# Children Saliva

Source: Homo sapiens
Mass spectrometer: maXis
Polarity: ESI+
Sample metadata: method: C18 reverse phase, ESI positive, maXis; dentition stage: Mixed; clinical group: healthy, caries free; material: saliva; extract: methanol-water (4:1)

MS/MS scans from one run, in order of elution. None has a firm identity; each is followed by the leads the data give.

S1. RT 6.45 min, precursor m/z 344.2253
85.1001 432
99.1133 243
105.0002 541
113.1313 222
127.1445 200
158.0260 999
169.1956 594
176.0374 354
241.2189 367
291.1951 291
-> C18H34NO3S+; most likely C18H33NO3S as [M+H]+. No structure assigned. (p = 0.85).
Peak assignments: 85.1001 = C6H13+ | 105.0002 = C3H5O2S+ | 113.1313 = C8H17+ | 158.0260 = C6H8NO2S+ (loss of C12H26O) | 169.1956 = C12H25+ (loss of C6H9NO3S) | 176.0374 = C6H10NO3S+ (loss of C12H24)

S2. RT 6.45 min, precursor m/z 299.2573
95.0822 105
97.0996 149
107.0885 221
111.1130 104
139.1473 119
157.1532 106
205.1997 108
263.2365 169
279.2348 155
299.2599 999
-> Tentative composition C18H35O3+.

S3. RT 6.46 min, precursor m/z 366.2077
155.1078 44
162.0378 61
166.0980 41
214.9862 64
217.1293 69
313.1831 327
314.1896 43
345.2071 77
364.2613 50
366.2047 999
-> C18H33NNaO3S+; most likely C18H33NO3S as [M+Na]+. No structure assigned. This ion alone may not settle the call. (p = 0.82).
Peak assignments: 162.0378 = C9H8NS+ | 166.0980 = C10H14O2+• | 313.1831 = C17H29O3S+ (loss of CH4NNa) | 366.2047 = C18H33NNaO3S+ precursor

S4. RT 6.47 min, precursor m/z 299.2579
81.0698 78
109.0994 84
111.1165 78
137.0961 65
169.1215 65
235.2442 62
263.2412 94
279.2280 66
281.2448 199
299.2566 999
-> The ion is C18H35O3+.

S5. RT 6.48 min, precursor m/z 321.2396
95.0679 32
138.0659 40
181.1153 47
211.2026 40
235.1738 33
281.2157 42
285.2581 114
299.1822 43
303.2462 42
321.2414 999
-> Tentative composition C18H34NaO3+. This ion alone may not settle the call.

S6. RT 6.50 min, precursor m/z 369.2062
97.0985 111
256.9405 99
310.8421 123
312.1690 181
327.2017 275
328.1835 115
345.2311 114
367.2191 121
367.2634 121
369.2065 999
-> Tentative composition C18H34NaO4S+. This ion alone may not settle the call.

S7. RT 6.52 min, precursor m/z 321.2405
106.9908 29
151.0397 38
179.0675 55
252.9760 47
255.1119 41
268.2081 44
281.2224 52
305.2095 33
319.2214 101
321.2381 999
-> The ion is C18H34NaO3+. This ion alone may not settle the call.

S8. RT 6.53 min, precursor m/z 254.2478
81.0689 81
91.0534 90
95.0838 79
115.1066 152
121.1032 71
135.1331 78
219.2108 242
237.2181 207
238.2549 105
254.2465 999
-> Tentative composition C16H32NO+.

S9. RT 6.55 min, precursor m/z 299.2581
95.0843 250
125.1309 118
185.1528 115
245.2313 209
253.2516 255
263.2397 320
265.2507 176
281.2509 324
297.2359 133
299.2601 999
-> The ion is C18H35O3+.

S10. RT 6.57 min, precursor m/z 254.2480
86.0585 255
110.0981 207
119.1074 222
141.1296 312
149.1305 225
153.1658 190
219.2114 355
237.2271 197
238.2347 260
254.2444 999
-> Neutral losses: H2O + NH3 to 219.2114. No confident formula. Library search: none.

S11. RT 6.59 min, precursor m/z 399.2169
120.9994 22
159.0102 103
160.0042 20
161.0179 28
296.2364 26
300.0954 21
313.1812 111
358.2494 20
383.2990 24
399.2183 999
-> Tentative composition C24H31O5+. A better scan would help confirm this.

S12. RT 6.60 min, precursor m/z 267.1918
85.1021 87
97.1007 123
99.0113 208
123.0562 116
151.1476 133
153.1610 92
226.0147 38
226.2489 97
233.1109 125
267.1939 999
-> Small ions: 97.1007 C7H13+, 85.1021 C6H13+. No confident formula. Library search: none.

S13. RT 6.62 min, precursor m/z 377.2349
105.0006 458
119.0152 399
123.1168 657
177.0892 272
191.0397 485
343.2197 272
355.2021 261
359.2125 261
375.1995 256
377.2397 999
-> Small ions: 123.1168 C9H15+. No confident formula. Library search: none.

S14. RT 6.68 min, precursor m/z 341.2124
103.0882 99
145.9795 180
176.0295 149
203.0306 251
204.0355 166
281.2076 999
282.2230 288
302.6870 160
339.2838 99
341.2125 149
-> Tentative composition C22H29O3+. A better scan would help confirm this. Much of the strong signal is not assigned to this ion.

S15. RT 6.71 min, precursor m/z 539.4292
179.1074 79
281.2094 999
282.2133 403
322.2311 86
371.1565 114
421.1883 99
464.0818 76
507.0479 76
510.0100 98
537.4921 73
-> C30H60NaO6+; most likely C15H30O3 as [2M+Na]+. No structure assigned. This ion alone may not settle the call. (p = 0.71).
Peak assignments: 179.1074 = C11H15O2+

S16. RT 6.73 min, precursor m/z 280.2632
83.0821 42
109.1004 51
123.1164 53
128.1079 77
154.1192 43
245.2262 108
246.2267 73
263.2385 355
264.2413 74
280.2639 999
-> A weak lead: FA 18:2 amide, C18H33NO, [M+H]+. (p = 0.57).
Peak assignments: 109.1004 = C8H13+ (loss of C10H21NO) | 123.1164 = C9H15+ (loss of C9H19NO) | 128.1079 = C7H14NO+ (loss of C11H20) | 245.2262 = C18H29+ (loss of H2O + NH3) | 263.2385 = C18H31O+ (loss of NH3) | 280.2639 = C18H34NO+ precursor

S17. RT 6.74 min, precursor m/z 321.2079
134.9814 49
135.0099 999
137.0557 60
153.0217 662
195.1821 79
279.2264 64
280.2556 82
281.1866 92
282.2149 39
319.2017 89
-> Tentative composition C19H29O4+. Much of the strong signal is not assigned to this ion.

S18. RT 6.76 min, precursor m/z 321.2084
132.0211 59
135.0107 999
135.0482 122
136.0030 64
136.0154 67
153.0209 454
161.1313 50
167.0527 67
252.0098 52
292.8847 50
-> Tentative composition C16H33O4S+. (p = 0.66).
Peak assignments: 135.0107 = C4H7O3S+ (loss of C12H26O) | 135.0482 = C5H11O2S+ (loss of C11H22O2) | 153.0209 = C4H9O4S+ (loss of C12H24) | 161.1313 = C12H17+ (loss of C4H16O4S) | 167.0527 = C9H11OS+ (loss of C7H22O3)
Possible structures for C16H32O4S [M+H]+ (probability): 3-dodecylsulfonyl-2-methylpropanoic acid, CCCCCCCCCCCCS(=O)(=O)CC(C)C(=O)O, p=7% | 4-dodecylsulfonylbutanoic acid, CCCCCCCCCCCCS(=O)(=O)CCCC(=O)O, p=6% | not listed, p=87%

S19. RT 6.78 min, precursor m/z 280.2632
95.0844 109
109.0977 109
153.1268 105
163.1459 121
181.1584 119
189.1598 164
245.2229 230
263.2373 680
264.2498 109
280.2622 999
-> A weak lead: FA 18:2 amide, C18H33NO, [M+H]+.

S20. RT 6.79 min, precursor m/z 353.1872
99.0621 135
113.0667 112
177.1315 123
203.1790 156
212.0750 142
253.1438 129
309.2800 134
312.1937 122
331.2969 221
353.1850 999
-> Tentative composition C21H25N2O3+.

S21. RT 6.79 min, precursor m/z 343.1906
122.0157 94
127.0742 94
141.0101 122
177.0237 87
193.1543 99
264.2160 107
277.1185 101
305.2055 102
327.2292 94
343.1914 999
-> Tentative composition C16H32NaO4S+. This ion alone may not settle the call.

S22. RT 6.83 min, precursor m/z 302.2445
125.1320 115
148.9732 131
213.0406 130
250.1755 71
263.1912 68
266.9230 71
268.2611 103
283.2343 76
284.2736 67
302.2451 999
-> The ion is C18H33NNaO+. This ion alone may not settle the call.

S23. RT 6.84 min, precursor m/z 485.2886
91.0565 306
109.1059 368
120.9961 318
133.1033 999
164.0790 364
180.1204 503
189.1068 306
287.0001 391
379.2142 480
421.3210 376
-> Tentative composition C29H41O6+. A better scan would help confirm this. Much of the strong signal is not assigned to this ion.

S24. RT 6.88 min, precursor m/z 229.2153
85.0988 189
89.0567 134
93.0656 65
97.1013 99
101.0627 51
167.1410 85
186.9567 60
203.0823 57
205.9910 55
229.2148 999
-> The ion is C14H29O2+. A better scan would help confirm this.

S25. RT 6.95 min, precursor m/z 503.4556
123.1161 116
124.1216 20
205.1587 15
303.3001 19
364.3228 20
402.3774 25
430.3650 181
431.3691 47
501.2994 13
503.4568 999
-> Candidate ion formulas, none certain: C32H59N2O2+ (54% of fragment height). If right, neutral C32H58N2O2, [M+H]+. Assuming C32H59N2O2+: assigned ions: 430.3650 C28H48NO2+, 364.3228 C23H42NO2+, 303.3001 C17H39N2O2+, 205.1587 C14H21O+, 123.1161 C9H15+. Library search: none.

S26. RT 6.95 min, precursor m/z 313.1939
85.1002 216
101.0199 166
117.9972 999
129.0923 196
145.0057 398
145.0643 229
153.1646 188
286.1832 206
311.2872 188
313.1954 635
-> Neutral losses: HCN to 286.1832. Small ions: 153.1646 C11H21+, 85.1002 C6H13+. No confident formula. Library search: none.

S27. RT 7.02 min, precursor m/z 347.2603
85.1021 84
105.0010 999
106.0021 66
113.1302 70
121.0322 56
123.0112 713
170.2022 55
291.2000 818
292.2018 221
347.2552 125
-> C19H39O3S+; most likely C19H38O3S as [M+H]+. No structure assigned. (p = 0.89).
Peak assignments: 85.1021 = C6H13+ | 105.0010 = C3H5O2S+ | 121.0322 = C4H9O2S+ | 123.0112 = C3H7O3S+ | 291.2000 = C15H31O3S+ (loss of C4H8)

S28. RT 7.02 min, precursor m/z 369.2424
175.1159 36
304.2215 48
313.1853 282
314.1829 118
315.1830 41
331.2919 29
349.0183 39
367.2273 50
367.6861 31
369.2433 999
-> The ion is C19H38NaO3S+. This ion alone may not settle the call.

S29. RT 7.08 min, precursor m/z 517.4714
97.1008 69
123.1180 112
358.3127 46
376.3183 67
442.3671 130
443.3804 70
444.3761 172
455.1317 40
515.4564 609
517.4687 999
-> Small ions: 97.1008 C7H13+. Candidate ion formulas, none certain: C33H61N2O2+ (41% of fragment height). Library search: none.

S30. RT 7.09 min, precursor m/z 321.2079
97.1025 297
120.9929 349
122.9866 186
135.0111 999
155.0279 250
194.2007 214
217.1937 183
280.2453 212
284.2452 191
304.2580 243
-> The ion is C16H33O4S+. A better scan would help confirm this.

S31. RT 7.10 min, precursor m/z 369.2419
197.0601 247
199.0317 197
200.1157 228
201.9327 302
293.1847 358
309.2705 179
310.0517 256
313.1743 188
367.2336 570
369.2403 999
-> Tentative composition C19H38NaO3S+. This ion alone may not settle the call.

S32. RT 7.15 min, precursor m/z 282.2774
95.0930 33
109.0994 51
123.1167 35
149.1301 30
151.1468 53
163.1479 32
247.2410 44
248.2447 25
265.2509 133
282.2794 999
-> The ion is C18H36NO+. A better scan would help confirm this.

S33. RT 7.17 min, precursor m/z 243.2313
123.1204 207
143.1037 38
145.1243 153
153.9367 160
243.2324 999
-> Tentative composition C15H31O2+.

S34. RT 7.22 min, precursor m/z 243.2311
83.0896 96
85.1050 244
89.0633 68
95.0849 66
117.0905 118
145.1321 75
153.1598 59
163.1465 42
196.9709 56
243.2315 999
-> The ion is C15H31O2+.
